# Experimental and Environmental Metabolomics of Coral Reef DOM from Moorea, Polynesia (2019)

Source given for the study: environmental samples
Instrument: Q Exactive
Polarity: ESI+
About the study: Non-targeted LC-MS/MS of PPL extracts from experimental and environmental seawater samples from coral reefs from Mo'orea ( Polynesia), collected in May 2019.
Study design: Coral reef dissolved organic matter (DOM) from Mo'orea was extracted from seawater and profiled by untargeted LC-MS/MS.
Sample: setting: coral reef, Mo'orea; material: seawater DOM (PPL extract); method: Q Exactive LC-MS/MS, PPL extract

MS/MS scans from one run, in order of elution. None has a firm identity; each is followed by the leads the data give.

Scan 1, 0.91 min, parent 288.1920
288.1928 100 precursor
154.0863 27 C8H12NO2+
197.1286 27 C10H17N2O2+
270.1451 15
253.1075 14
161.1291 11 C7H17N2O2+
110.0965 11 C7H12N+
138.0549 10 C7H8NO2+
270.1819 9 C13H24N3O3+
235.0971 8
271.1186 8
124.0759 7 C7H10NO+
125.0708 7 C6H9N2O+
128.0710 7 C6H10NO2+
118.0858 7 C5H12NO2+
95.0492 7 C6H7O+
126.0547 6 C6H8NO2+
211.1086 6 C10H15N2O3+
110.0597 6 C6H8NO+
152.0706 6 C8H10NO2+
229.1186 6 C10H17N2O4+
98.0602 6 C5H8NO+
165.0917 5 C10H13O2+
116.0707 5 C5H10NO2+
100.0759 5 C5H10NO+
141.0550 5 C7H9O3+
127.0751 5 C7H11O2+
108.0812 5 C7H10N+
ID: Ion formula C13H26N3O4+; adduct and structure open. This scan alone may not settle the call. Estimated probability 0.92.

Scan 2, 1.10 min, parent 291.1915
291.1933 100 precursor
229.1552 17 C11H21N2O3+
255.1703 8 C13H23N2O3+
273.1838 8
130.0504 6 C5H8NO3+
112.1122 5 C7H14N+
193.0978 5 C10H13N2O2+
138.1278 4 C9H16N+
169.0974 4
179.0815 4
249.1442 4 C10H21N2O5+
243.1707 3 C12H23N2O3+
273.0886 3
211.1081 2 C10H15N2O3+
168.1109 2
217.1564 2
155.0827 2
273.1219 2
83.0493 2 C5H7O+
273.1574 2
274.1078 2
85.0651 2 C5H9O+
109.0649 2 C7H9O+
111.0444 2 C6H7O2+
172.0972 2 C8H14NO3+
200.1287 2 C10H18NO3+
245.1306 2
116.0709 2 C5H10NO2+
ID: Tentative composition C13H27N2O5+. Another ion of the same compound would help confirm this. Estimated probability 0.60.

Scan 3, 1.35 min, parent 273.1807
273.1820 100 precursor
229.1549 8 C11H21N2O3+
255.1364 5
130.0503 5 C5H8NO3+
231.1352 5
181.0984 3
112.1119 3 C7H14N+
255.1714 3 C13H23N2O3+
213.1254 3
95.0493 3 C6H7O+
255.1017 3
214.1081 3 C10H16NO4+
138.1277 2 C9H16N+
152.0707 2
107.0856 2 C8H11+
125.0602 2 C7H9O2+
110.0599 2 C6H8NO+
135.0808 2 C9H11O+
141.0545 2 C7H9O3+
88.0760 2 C4H10NO+
185.0970 2
159.0811 2 C11H11O+
256.0833 2
213.0896 2
81.0702 2 C6H9+
211.1100 2
136.0759 2 C8H10NO+
164.0715 2
ID: Tentative composition C13H25N2O4+. Another ion of the same compound would help confirm this. Estimated probability 0.59.
